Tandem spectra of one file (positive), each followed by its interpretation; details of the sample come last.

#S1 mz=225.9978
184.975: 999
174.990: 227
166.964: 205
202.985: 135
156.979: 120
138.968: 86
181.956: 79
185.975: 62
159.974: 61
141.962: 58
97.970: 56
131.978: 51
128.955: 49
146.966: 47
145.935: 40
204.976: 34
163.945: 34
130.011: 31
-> Reads as inorganic or metal-containing ion. It comes off at 2.8 min.

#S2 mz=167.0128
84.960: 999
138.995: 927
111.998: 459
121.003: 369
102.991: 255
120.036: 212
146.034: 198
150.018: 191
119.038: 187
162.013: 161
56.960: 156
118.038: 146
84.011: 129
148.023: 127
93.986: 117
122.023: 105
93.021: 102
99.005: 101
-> Reads as metal adduct ion. It comes off at 6.3 min.

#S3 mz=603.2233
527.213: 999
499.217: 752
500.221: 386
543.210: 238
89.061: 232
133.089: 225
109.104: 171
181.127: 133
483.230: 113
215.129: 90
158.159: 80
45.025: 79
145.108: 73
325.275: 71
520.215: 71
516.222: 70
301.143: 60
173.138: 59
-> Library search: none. Formula: undetermined. Low-mass fragments fit 173.138 C7H17N4O+, 145.108 C5H13N4O+, 89.061 C4H9O2+. It comes off at 10.0 min.

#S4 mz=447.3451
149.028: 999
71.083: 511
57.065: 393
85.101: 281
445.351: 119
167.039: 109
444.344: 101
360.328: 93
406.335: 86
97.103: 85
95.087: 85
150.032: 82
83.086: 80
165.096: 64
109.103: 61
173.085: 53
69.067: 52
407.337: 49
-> Ion C28H47O4+, likely [M+H]+ of C28H46O4; structure open. Much of the strong signal is not assigned to this ion. It comes off at 11.3 min.

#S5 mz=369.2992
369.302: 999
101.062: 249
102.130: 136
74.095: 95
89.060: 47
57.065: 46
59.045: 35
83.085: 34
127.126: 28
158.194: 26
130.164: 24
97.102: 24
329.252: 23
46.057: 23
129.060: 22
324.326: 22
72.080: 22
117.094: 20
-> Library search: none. Formula: undetermined. Low-mass fragments fit 97.102 C7H13+, 89.060 C4H9O2+, 83.085 C6H11+, 72.080 C4H10N+. It comes off at 14.0 min.

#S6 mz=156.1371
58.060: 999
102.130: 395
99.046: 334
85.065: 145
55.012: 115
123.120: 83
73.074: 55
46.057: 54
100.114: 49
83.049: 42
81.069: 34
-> Best ion formula, uncertain: C9H18NO+. Much of the strong signal is not assigned to this ion. It comes off at 14.6 min.

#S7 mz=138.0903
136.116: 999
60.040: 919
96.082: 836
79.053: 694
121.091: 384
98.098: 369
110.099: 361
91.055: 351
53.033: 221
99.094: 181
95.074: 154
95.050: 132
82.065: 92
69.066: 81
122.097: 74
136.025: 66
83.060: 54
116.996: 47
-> Ion C8H12NO+, likely [M+H]+ of C8H11NO; structure open. It comes off at 15.0 min.

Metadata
Source: Taonia atomaria
Instrument: LCMS-qTOF
Study design: Surface metabolites of the brown alga Taonia atomaria were extracted by a brief methanol dip as part of the EMBRC-France EMPREINTES project.
Preparation in this study: Algal surface extracted for 5 s in methanol; analysed by LC-qTOF mass spectrometry.
This injection: extract: methanol, 5 s surface dip; material: algal surface extract
Title: Taonia atomaria EMPREINTES project
